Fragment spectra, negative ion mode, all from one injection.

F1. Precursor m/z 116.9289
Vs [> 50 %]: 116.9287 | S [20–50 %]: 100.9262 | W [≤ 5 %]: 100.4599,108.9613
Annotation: Reads as inorganic or metal-containing ion. A better scan would help confirm this. RT = 11.1 min

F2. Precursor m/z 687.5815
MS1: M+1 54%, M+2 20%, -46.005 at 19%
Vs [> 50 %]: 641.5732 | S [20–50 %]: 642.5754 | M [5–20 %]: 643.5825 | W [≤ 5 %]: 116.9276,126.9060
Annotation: Reads as inorganic or metal-containing ion. RT = 11.1 min

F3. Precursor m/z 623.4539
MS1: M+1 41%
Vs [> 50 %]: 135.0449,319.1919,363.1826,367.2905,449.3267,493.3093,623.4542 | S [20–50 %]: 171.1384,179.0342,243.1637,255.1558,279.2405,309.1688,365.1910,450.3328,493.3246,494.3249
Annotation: Ion formula probably C36H63O8-. A better scan would help confirm this. RT = 11.2 min

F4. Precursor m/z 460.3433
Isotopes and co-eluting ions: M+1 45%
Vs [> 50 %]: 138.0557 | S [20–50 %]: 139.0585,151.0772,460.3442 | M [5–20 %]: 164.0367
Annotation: Ion formula probably C28H46NO4-. RT = 11.3 min.
Peak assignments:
138.0557 = C7H8NO2-
151.0772 = C9H11O2-
460.3442 = C28H46NO4- precursor
Candidates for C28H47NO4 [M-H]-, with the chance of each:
0.45 CC(=CCOC(=O)CCC1=C(C)C(O)=NC1=O)CCCC(C)CCCC(C)CCCC(C)C
0.55 none of these

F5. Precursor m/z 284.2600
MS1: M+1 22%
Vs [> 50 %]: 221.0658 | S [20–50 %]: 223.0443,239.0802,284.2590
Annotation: Ion formula probably C17H34NO2-. A better scan would help confirm this. Much of the strong signal is not assigned to this ion. RT = 11.3 min

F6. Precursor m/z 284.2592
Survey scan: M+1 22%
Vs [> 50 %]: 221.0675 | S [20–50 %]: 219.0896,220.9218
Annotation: Ion formula probably C17H34NO2-. A better scan would help confirm this. Much of the strong signal is not assigned to this ion. RT = 11.3 min

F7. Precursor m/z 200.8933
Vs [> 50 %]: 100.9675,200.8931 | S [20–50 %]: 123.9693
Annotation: Reads as inorganic or metal-containing ion. A better scan would help confirm this. RT = 11.6 min

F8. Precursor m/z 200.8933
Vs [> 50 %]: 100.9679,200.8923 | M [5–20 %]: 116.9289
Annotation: Reads as inorganic or metal-containing ion. A better scan would help confirm this. RT = 11.6 min

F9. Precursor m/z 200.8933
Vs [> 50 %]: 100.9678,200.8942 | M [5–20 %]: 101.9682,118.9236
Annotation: Reads as inorganic or metal-containing ion. A better scan would help confirm this. RT = 11.7 min

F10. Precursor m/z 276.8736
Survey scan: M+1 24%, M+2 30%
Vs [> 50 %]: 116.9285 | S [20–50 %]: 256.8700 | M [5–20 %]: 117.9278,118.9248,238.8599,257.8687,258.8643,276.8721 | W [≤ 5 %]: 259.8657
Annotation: Reads as inorganic or metal-containing ion. RT = 11.7 min

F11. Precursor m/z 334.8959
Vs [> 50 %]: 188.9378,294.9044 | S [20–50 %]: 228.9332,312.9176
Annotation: Reads as inorganic or metal-containing ion. RT = 12.1 min

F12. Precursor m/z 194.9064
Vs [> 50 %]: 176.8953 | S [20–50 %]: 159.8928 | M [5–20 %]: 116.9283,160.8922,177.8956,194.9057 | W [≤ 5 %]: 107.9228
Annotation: Reads as inorganic or metal-containing ion. RT = 12.1 min

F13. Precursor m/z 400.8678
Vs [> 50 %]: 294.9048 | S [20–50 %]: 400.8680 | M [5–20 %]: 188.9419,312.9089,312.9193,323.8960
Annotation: Reads as inorganic or metal-containing ion. RT = 12.1 min

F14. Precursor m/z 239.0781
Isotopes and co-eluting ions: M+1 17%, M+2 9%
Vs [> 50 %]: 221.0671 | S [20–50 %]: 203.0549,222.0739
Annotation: Ion C8H15O8-, likely [M-H]- of C8H16O8; structure open. A better scan would help confirm this. RT = 13.6 min.
Peak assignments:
221.0671 = C8H13O7-

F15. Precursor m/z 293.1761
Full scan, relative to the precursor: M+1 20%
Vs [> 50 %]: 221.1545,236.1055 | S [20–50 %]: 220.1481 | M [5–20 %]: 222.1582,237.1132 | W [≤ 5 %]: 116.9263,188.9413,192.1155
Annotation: Tentatively CC(C)(C)C1=CC(O)(CCC(=O)O)C=C(C(C)(C)C)C1=O or a related isomer (C17H26O4, [M-H]-). RT = 13.7 min.
Peak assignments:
221.1545 = C14H21O2-
236.1055 = C13H16O4-•
237.1132 = C13H17O4-
Candidates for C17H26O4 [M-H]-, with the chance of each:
0.34 CC(C)(C)C1=CC(O)(CCC(=O)O)C=C(C(C)(C)C)C1=O
0.10 2-(3,5-ditert-butyl-4-hydroxyphenoxy)propanoic acid, CC(Oc1cc(C(C)(C)C)c(O)c(C(C)(C)C)c1)C(=O)O
0.56 none of these

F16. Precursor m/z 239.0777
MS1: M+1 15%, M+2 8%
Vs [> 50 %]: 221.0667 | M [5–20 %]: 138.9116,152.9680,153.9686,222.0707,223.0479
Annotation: Ion C8H15O8-, likely [M-H]- of C8H16O8; structure open. A better scan would help confirm this. RT = 13.7 min.
Peak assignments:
152.9680 = C2HO8-
221.0667 = C8H13O7-

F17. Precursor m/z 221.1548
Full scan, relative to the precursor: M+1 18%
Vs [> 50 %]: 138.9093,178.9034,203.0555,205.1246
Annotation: Ion formula probably C14H21O2-. Possibly formed in the source. Much of the strong signal is not assigned to this ion. RT = 13.7 min

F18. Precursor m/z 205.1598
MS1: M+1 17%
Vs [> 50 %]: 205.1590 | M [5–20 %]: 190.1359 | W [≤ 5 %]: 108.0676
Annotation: Ion formula C14H21O-; adduct and structure open. A better scan would help confirm this. RT = 14.6 min.
Peak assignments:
190.1359 = C13H18O-•
205.1590 = C14H21O- precursor
Candidates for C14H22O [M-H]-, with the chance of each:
0.09 2,4-di-tert-Butylphenol, CC(C)(C)c1ccc(O)c(C(C)(C)C)c1
0.06 2,5-Di-tert-butylphenol, CC(C)(C)c1ccc(C(C)(C)C)c(O)c1
0.05 2,6-Di-tert-butylphenol, CC(C)(C)c1cccc(C(C)(C)C)c1O
0.04 3,5-Di-tert-butylphenol, CC(C)(C)c1cc(O)cc(C(C)(C)C)c1
0.76 none of these

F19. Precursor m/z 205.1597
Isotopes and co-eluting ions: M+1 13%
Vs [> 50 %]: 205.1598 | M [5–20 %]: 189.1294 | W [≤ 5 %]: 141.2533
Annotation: Ion C14H21O-, likely [M-H]- of C14H22O; structure open. A better scan would help confirm this. RT = 14.7 min.
Peak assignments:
189.1294 = C13H17O-
205.1598 = C14H21O- precursor
Candidates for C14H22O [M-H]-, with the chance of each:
0.08 2,4-di-tert-Butylphenol, CC(C)(C)c1ccc(O)c(C(C)(C)C)c1
0.04 2,5-Di-tert-butylphenol, CC(C)(C)c1ccc(C(C)(C)C)c(O)c1
0.03 2,6-Di-tert-butylphenol, CC(C)(C)c1cccc(C(C)(C)C)c1O
0.85 none of these

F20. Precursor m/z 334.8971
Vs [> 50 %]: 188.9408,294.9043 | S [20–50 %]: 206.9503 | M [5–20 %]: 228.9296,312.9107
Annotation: Reads as inorganic or metal-containing ion. RT = 15.0 min

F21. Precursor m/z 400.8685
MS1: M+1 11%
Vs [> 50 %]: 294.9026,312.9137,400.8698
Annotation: Reads as inorganic or metal-containing ion. A better scan would help confirm this. RT = 15.0 min

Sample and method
Source: Asparagopsis taxiformis
Mass spectrometer: Bruker timsTOF
Run details: material: gametophyte thalli; time: Spring; sampling year: 2022; extract: crude extract; fractiontype: Crude; chromatography: Reversed phase; Phenomenex Kinetex C18 (50 x 2.1mm,1.7um)
Project: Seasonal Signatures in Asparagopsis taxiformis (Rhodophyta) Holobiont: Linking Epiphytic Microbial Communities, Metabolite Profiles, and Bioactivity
